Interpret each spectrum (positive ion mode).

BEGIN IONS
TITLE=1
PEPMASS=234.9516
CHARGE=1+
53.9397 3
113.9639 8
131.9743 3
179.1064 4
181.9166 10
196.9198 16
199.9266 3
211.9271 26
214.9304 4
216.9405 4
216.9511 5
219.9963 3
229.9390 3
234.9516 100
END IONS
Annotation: Reads as inorganic or metal-containing ion. tR 0.9 min.

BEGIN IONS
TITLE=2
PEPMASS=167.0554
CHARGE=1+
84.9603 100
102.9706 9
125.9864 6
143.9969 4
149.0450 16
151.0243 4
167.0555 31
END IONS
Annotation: Mass differences fit H2O to 149.0450. By mass alone: 149.0450 C5H9O5+. tR 1.0 min.

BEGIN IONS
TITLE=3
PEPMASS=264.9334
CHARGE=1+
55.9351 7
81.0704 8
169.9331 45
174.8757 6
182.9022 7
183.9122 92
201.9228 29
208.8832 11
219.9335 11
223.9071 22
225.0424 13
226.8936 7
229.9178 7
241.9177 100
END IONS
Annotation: Reads as inorganic or metal-containing ion. tR 1.1 min.

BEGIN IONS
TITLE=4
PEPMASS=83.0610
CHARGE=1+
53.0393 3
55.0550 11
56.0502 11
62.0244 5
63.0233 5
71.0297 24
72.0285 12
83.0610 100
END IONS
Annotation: Mass differences fit HCN to 56.0502. By mass alone: 56.0502 C3H6N+, 55.0550 C4H7+, 53.0393 C4H5+. tR 1.1 min.

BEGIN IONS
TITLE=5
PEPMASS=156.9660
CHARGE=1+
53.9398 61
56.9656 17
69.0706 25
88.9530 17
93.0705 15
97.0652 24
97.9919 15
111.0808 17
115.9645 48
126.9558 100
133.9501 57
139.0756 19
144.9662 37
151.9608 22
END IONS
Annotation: Reads as inorganic or metal-containing ion. tR 1.2 min.

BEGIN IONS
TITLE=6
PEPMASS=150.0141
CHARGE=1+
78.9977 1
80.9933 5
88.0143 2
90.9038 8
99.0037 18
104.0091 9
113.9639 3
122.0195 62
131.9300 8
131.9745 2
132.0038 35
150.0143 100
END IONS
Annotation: Mass differences fit H2O to 132.0038, CO to 122.0195, CH2O2 to 104.0091. tR 1.2 min.

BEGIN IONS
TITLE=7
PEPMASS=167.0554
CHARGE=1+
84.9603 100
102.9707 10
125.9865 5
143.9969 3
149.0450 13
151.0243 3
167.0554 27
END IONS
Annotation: Mass differences fit H2O to 149.0450. By mass alone: 149.0450 C5H9O5+. tR 1.7 min.

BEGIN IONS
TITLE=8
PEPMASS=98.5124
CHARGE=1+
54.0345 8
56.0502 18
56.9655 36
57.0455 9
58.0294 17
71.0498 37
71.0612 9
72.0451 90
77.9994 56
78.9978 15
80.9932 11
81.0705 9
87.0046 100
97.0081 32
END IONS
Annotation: Not annotated. tR 1.8 min.

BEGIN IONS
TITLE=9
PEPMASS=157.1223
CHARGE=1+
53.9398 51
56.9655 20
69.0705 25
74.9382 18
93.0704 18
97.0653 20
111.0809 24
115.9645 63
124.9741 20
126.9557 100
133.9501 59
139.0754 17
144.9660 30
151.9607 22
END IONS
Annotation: C9H17O2+; most likely C9H16O2 as [M+H]+. No structure assigned. Some main peaks are unassigned, so the spectrum may be mixed. tR 1.8 min.

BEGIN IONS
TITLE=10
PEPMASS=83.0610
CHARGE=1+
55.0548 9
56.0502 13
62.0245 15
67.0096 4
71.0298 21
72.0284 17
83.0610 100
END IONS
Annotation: Mass differences fit HCN to 56.0502. By mass alone: 56.0502 C3H6N+, 55.0548 C4H7+. tR 1.8 min.

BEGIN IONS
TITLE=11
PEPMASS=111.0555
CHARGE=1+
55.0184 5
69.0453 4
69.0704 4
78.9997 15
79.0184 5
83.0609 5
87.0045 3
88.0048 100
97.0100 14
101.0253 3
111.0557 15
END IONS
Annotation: Best ion formula, uncertain: C5H7N2O+. May be an in-source fragment. Some main peaks are unassigned, so the spectrum may be mixed. tR 2.1 min.

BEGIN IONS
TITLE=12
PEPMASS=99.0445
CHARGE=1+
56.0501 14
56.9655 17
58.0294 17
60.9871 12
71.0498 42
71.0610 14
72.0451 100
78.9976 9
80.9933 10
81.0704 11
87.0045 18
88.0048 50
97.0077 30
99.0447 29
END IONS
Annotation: Best ion formula, uncertain: C5H7O2+. The call may need more than this one scan. tR 2.2 min.

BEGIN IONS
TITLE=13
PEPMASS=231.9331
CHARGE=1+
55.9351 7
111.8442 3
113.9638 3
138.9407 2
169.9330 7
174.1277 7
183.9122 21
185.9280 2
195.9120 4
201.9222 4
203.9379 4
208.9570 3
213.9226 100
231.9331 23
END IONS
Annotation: Reads as inorganic or metal-containing ion. tR 2.3 min.

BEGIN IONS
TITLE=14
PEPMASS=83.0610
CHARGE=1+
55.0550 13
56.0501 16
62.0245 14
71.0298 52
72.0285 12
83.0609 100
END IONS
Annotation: Mass differences fit HCN to 56.0501. By mass alone: 56.0501 C3H6N+, 55.0550 C4H7+. tR 2.3 min.

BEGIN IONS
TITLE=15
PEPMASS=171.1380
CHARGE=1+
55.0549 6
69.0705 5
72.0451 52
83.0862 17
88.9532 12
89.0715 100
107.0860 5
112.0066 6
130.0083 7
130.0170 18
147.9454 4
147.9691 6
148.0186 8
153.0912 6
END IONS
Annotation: C10H19O2+; most likely C10H18O2 as [M+H]+. No structure assigned. tR 2.3 min.

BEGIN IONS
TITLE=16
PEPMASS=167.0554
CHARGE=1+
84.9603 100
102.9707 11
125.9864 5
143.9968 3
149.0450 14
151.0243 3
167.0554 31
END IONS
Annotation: Mass differences fit H2O to 149.0450. By mass alone: 149.0450 C5H9O5+. tR 2.4 min.

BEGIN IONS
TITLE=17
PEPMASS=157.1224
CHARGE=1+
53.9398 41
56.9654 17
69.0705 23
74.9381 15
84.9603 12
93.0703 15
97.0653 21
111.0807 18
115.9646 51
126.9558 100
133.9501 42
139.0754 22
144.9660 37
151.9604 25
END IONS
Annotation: C9H17O2+; most likely C9H16O2 as [M+H]+. No structure assigned. Some main peaks are unassigned, so the spectrum may be mixed. tR 2.5 min.

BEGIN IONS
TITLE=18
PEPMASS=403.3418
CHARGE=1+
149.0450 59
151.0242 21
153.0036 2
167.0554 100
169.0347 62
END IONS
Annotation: Reads as siloxane background ion. tR 3.1 min.

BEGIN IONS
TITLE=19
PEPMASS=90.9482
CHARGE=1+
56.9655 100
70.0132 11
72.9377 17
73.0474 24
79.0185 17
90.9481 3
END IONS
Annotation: Mass differences fit H2O to 72.9377. tR 3.1 min.

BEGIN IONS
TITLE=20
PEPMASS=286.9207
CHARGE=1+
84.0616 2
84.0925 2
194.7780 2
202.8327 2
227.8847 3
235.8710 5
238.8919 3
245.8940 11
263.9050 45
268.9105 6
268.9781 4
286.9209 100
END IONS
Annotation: Reads as inorganic or metal-containing ion. tR 3.1 min.

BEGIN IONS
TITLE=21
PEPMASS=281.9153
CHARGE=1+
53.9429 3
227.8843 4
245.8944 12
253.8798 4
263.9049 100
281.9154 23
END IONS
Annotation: Best ion formula, uncertain: C4H7KNO5P2S+. This scan alone may not settle the call. tR 3.1 min.
Peaks:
- 281.9154 = C4H7KNO5P2S+ precursor
- 263.9049 = C4H5KNO4P2S+
- 245.8944 = C4H3KNO3P2S+

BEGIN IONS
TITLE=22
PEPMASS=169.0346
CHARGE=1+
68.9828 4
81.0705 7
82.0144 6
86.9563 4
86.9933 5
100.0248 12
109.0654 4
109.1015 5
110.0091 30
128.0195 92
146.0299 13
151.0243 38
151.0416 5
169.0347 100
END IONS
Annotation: Mass differences fit H2O to 151.0243. tR 3.2 min.

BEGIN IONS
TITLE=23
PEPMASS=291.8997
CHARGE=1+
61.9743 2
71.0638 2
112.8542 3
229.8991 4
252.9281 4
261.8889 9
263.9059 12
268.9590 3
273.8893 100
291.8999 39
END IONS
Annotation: Best ion formula, uncertain: C5H5KNO5P2S+. tR 3.2 min.
Peaks:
- 291.8999 = C5H5KNO5P2S+ precursor
- 273.8893 = C5H3KNO4P2S+
- 263.9059 = C4H5KNO4P2S+
- 261.8889 = C4H3KNO4P2S+

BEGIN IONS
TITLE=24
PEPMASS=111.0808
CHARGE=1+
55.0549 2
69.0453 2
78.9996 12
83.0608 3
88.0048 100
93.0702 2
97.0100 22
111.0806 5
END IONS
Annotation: Best ion formula, uncertain: C7H11O+. The call may need more than this one scan. Some main peaks are unassigned, so the spectrum may be mixed. tR 3.3 min.

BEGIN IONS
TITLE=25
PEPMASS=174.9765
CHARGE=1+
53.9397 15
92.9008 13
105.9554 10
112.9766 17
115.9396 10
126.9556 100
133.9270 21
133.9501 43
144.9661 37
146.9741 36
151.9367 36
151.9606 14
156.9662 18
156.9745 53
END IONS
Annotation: Reads as inorganic or metal-containing ion. tR 3.5 min.

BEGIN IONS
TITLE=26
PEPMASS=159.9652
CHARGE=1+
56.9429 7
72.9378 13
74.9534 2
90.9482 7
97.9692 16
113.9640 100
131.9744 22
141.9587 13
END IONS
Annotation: Reads as inorganic or metal-containing ion. tR 3.5 min.

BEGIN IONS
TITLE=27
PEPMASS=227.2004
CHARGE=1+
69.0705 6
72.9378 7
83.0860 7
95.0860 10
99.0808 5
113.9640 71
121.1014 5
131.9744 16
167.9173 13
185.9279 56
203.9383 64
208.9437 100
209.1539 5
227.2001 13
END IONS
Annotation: Best ion formula, uncertain: C14H27O2+. The call may need more than this one scan. Some main peaks are unassigned, so the spectrum may be mixed. tR 3.7 min.

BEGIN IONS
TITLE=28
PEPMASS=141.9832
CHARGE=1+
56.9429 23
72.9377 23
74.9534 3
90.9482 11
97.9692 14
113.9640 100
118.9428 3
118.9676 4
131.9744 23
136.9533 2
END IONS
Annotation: Reads as inorganic or metal-containing ion. tR 3.7 min.

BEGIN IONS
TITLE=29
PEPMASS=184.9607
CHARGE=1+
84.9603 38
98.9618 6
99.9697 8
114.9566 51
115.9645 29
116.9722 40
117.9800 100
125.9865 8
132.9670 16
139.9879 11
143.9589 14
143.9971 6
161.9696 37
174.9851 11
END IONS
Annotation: Reads as inorganic or metal-containing ion. tR 3.8 min.

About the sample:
MS platform: Q Exactive
This injection: method: C18 reversed phase UPLC, positive mode, Q Exactive; run type: blank
Title: Massive Cotton pos gutcontent faeces
